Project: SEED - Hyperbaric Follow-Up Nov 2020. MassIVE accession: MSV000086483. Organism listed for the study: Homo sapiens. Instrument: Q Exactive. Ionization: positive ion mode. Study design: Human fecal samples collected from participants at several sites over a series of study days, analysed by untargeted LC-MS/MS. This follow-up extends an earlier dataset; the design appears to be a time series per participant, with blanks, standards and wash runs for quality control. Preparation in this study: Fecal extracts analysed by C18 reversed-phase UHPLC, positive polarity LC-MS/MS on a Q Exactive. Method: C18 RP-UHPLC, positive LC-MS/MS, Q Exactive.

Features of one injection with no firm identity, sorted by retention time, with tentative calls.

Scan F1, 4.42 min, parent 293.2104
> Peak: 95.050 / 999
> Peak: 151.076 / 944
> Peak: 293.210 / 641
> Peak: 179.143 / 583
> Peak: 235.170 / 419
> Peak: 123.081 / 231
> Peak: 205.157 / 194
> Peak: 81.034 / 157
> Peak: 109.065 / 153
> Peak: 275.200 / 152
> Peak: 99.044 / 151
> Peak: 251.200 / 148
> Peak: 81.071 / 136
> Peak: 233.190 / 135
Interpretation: Mass differences fit H2O to 275.200, C2H2O to 251.200, C2H4O2 to 233.190. Ranked ion formulas (unconfirmed): C18H29O3+ (76% of fragment height). Under C18H29O3+: fragments: 235.170 C15H23O2+, 179.143 C12H19O+, 151.076 C9H11O2+, 123.081 C8H11O+, 109.065 C7H9O+, 99.044 C5H7O2+, 95.050 C6H7O+, 81.071 C6H9+, 81.034 C5H5O+.

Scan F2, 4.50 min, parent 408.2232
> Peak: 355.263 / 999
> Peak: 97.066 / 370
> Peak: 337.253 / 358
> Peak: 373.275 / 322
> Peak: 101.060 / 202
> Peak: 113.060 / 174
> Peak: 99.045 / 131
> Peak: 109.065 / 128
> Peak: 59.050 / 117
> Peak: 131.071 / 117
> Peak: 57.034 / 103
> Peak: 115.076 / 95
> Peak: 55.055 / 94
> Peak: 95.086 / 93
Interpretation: By mass alone: 131.071 C6H11O3+, 115.076 C6H11O2+, 113.060 C6H9O2+, 109.065 C7H9O+, 101.060 C5H9O2+, 99.045 C5H7O2+, 97.066 C6H9O+, 95.086 C7H11+, 59.050 C3H7O+, 57.034 C3H5O+.

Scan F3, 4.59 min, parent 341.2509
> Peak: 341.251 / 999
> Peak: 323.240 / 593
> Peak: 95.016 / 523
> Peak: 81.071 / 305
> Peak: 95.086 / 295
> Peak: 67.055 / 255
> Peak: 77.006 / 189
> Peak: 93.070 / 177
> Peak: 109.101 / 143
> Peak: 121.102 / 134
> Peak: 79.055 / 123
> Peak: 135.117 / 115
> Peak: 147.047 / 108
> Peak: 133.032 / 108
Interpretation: Ranked ion formulas (unconfirmed): C20H37O2S+ (93% of fragment height). Under C20H37O2S+: main product ions: 323.240 C20H35OS+, 147.047 C6H11O2S+, 135.117 C10H15+, 133.032 C5H9O2S+, 121.102 C9H13+, 109.101 C8H13+, 95.086 C7H11+, 95.016 C2H7O2S+, 93.070 C7H9+, 81.071 C6H9+, 79.055 C6H7+, 77.006 C2H5OS+, 67.055 C5H7+.

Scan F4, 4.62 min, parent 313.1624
> Peak: 313.162 / 999 = C14H26NaO6+ precursor
> Peak: 283.152 / 186 = C13H24NaO5+ loss of CH2O
> Peak: 253.140 / 153
> Peak: 181.084 / 127 = C8H14NaO3+ loss of C6H12O3
> Peak: 123.042 / 120 = C5H8NaO2+ loss of C9H18O4
> Peak: 85.065 / 71 = C5H9O+
> Peak: 183.063 / 65 = C7H12NaO4+ loss of C7H14O2
> Peak: 197.079 / 55 = C8H14NaO4+ loss of C6H12O2
> Peak: 95.086 / 53 = C7H11+
> Peak: 123.080 / 49 = C8H11O+ loss of C6H15NaO5
> Peak: 123.117 / 44 = C9H15+ loss of C5H11NaO6
> Peak: 81.071 / 42 = C6H9+
> Peak: 109.102 / 40 = C8H13+
> Peak: 137.058 / 38 = C6H10NaO2+ loss of C8H16O4
Interpretation: Best ion formula, uncertain: C14H26NaO6+.

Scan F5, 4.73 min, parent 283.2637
> Peak: 283.263 / 999 = C18H35O2+ precursor
> Peak: 95.086 / 572 = C7H11+ loss of C11H24O2
> Peak: 81.071 / 347 = C6H9+
> Peak: 109.102 / 313 = C8H13+ loss of C10H22O2
> Peak: 123.081 / 286 = C8H11O+ loss of C10H24O
> Peak: 83.086 / 275 = C6H11+
> Peak: 69.070 / 219 = C5H9+
> Peak: 135.117 / 197 = C10H15+ loss of C8H20O2
> Peak: 121.102 / 191 = C9H13+ loss of C9H22O2
> Peak: 67.055 / 175 = C5H7+
> Peak: 55.055 / 149 = C4H7+
> Peak: 123.118 / 140 = C9H15+ loss of C9H20O2
> Peak: 253.142 / 138
> Peak: 71.087 / 132 = C5H11+
Interpretation: Ion C18H35O2+, likely [M+H]+ of C18H34O2; structure open.

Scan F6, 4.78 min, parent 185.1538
> Peak: 69.071 / 999 = C5H9+ loss of C6H12O2
> Peak: 84.960 / 798
> Peak: 83.086 / 590 = C6H11+ loss of C5H10O2
> Peak: 162.008 / 364
> Peak: 55.055 / 222 = C4H7+ loss of C7H14O2
> Peak: 143.997 / 174
> Peak: 97.065 / 173 = C6H9O+ loss of C5H12O
> Peak: 102.971 / 171
> Peak: 125.060 / 149
> Peak: 185.154 / 140 = C11H21O2+ precursor
> Peak: 121.102 / 116 = C9H13+ loss of C2H8O2
> Peak: 167.107 / 116
> Peak: 134.013 / 99
> Peak: 139.075 / 96
Interpretation: Ion C11H21O2+, likely [M+H]+ of C11H20O2; structure open.

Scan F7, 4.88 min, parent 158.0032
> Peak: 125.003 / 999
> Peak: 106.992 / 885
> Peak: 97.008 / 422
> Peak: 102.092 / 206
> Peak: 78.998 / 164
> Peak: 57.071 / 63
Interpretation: Unknown.

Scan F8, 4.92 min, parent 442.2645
> Peak: 185.154 / 999 = C11H21O2+
> Peak: 155.143 / 789 = C10H19O+
> Peak: 103.039 / 786 = C4H7O3+
> Peak: 123.117 / 257 = C9H15+
> Peak: 69.071 / 214 = C5H9+
> Peak: 173.154 / 208 = C10H21O2+
> Peak: 215.165 / 185 = C12H23O3+
> Peak: 203.164 / 148 = C11H23O3+
> Peak: 83.086 / 111 = C6H11+
> Peak: 81.070 / 105 = C6H9+
> Peak: 61.029 / 102 = C2H5O2+
> Peak: 99.081 / 77 = C6H11O+
> Peak: 97.066 / 69 = C6H9O+
> Peak: 125.133 / 68 = C9H17+
Interpretation: Ion C19H40NO10+, likely [M+NH4]+ of C19H36O10; structure open.
